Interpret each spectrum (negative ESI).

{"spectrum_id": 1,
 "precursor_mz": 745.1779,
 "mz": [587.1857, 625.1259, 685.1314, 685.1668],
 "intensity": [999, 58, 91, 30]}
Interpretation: Candidate ion formulas, none certain: C31H37O21- (100% of fragment height); C49H29O8- (100% of fragment height). tR 332 s. CE 30.

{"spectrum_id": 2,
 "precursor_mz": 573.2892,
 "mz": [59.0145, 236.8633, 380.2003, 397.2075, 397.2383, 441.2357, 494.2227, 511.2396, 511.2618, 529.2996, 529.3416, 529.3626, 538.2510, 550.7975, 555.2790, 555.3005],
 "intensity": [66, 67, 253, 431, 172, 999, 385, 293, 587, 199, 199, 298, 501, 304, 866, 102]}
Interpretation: Neutral losses: H2O to 555.2790, H2O + NH3 to 538.2510, CO2 to 529.2996. Small ions: 59.0145 C2H3O2-. tR 333 s. CE 30.

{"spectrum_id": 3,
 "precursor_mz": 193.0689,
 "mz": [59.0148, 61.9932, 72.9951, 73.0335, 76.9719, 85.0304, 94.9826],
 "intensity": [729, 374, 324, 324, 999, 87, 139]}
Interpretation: No annotation. The spectrum may be mixed. tR 335 s. CE 30.

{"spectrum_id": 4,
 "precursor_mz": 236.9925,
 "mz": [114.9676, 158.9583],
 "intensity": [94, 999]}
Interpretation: Reads as inorganic or metal-containing ion. A better scan would help confirm this. The spectrum may be mixed. tR 336 s. CE 30.

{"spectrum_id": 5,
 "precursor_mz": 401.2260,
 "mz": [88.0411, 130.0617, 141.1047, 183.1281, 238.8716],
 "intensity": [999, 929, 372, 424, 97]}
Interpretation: Small ions: 141.1047 C7H13N2O-, 88.0411 C3H6NO2-. tR 336 s. CE 30.

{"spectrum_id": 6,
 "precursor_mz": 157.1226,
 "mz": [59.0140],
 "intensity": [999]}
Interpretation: Likely formula C9H18O2 ([M-H]-, ion C9H17O2-). The spectrum may be mixed. tR 337 s. CE 30.
Structure candidates for C9H18O2 [M-H]-, most likely first: Heptyl acetate, CCCCCCCOC(C)=O 0.32 | not listed 0.68
Annotated peaks: 59.0140 = C2H3O2-

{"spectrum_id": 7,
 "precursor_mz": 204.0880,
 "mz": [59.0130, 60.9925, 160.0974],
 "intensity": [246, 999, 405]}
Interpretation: Likely formula C8H15NO5 ([M-H]-, ion C8H14NO5-). tR 338 s. CE 30.
Annotated peaks: 59.0130 = C2H3O2- | 60.9925 = CHO3- | 160.0974 = C7H14NO3-

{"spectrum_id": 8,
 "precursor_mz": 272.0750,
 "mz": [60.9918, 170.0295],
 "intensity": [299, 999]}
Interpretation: Tentative composition C9H15NNaO7-. This ion alone may not settle the call. tR 338 s. CE 30.
Annotated peaks: 60.9918 = CHO3- | 170.0295 = C3H8NO7-

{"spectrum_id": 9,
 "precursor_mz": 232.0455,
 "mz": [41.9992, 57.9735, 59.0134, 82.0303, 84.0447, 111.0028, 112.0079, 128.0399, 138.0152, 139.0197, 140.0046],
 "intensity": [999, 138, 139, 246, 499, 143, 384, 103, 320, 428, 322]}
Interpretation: Small ions: 82.0303 C4H4NO-, 59.0134 C2H3O2-. Candidate ion formulas, none certain: C12H10NO2S- (63% of fragment height). tR 340 s. CE 30.

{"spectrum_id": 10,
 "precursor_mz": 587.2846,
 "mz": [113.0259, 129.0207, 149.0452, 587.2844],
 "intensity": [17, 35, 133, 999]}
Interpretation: Tentative composition C32H43O10-. The spectrum may be mixed. tR 340 s. CE 30.
Annotated peaks: 129.0207 = C5H5O4- | 149.0452 = C5H9O5- | 587.2844 = C32H43O10- precursor

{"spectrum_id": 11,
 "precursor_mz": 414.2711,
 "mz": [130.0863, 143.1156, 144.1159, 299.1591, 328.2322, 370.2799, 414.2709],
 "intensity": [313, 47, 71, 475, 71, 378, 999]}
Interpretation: Neutral losses: CO2 to 370.2799. tR 342 s. CE 30.

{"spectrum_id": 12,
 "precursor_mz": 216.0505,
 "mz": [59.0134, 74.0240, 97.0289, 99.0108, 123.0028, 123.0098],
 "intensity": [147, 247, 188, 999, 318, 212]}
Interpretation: Small ions: 74.0240 C2H4NO2-, 59.0134 C2H3O2-. tR 343 s. CE 30.

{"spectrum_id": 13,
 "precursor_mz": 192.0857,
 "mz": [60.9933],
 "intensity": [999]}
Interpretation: Tentative composition C7H14NO5-. A better scan would help confirm this. tR 344 s. CE 30.
Annotated peaks: 60.9933 = CHO3-

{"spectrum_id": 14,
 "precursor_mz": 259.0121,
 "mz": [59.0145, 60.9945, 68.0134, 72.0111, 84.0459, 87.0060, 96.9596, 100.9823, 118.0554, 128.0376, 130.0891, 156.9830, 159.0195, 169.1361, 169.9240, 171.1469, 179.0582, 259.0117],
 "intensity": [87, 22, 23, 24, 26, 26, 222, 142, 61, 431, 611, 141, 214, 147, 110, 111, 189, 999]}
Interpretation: Neutral losses: C6H10O5 to 96.9596. Small ions: 59.0145 C2H3O2-. The spectrum may be mixed. tR 344 s. CE 30.

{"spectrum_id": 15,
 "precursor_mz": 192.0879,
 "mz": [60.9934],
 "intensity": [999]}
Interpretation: Tentative composition C7H14NO5-. tR 345 s. CE 30.
Annotated peaks: 60.9934 = CHO3-

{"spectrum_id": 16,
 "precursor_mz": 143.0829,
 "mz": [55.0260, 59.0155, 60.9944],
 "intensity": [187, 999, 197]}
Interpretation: Tentative composition C6H11N2O2-. Some main peaks are unassigned, so the spectrum may be mixed. tR 348 s. CE 30.

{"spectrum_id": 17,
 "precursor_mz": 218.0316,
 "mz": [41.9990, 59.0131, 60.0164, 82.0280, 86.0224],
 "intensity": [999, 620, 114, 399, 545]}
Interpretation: Neutral losses: C6H8O6 to 41.9990. Small ions: 59.0131 C2H3O2-. tR 348 s. CE 30.

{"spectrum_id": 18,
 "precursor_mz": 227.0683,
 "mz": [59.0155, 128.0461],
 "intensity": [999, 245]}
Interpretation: Tentative composition C9H11N2O5-. May be an in-source fragment. Some main peaks are unassigned, so the spectrum may be mixed. The spectrum may be mixed. tR 348 s. CE 30.

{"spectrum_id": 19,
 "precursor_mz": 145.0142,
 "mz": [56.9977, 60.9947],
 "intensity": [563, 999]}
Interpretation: Composition C5H5O5-; not identified further. A better scan would help confirm this. Some main peaks are unassigned, so the spectrum may be mixed. tR 351 s. CE 30.

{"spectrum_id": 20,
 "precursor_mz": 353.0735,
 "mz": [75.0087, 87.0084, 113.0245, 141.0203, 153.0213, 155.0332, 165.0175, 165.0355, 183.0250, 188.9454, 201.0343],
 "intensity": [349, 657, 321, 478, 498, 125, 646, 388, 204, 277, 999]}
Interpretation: Small ions: 113.0245 C5H5O3-, 87.0084 C3H3O3-, 75.0087 C2H3O3-. Candidate ion formulas, none certain: C13H13N4O8- (93% of fragment height); C11H18N2O9P- (100% of fragment height). tR 351 s. CE 30.

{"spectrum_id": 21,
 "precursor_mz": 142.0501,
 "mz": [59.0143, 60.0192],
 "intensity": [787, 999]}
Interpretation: Likely formula C6H9NO3 ([M-H]-, ion C6H8NO3-). Some main peaks are unassigned, so the spectrum may be mixed. The spectrum may be mixed. tR 352 s. CE 30.

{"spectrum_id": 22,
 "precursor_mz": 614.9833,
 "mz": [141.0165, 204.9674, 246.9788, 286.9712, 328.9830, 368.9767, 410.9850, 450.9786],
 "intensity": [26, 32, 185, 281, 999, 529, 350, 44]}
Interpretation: Reads as inorganic or metal-containing ion. tR 358 s. CE 30.

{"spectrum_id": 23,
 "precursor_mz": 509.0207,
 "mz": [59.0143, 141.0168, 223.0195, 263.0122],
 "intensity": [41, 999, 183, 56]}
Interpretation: Reads as salt cluster ion (C12H19O13Na6-). tR 360 s. CE 30.

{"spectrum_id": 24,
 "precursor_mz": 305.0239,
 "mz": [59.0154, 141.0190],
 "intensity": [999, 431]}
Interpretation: Reads as salt cluster ion (C8H12O8Na3-). tR 362 s. CE 30.

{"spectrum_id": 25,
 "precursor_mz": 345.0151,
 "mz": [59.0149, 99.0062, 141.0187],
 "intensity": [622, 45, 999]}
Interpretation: Reads as salt cluster ion (C8H13O9Na4-). tR 363 s. CE 30.

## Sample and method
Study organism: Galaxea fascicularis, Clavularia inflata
Acquired on: ABI Sciex 6600 TripleTOF
Sample: material: whole coral holobiont; time: 72 h; treatment: control (27 °C); method: HILIC, negative mode; chromatography: HILIC; ACQUITY UPLC BEH Amide (100 x 2.1mm,1.7um)
Study: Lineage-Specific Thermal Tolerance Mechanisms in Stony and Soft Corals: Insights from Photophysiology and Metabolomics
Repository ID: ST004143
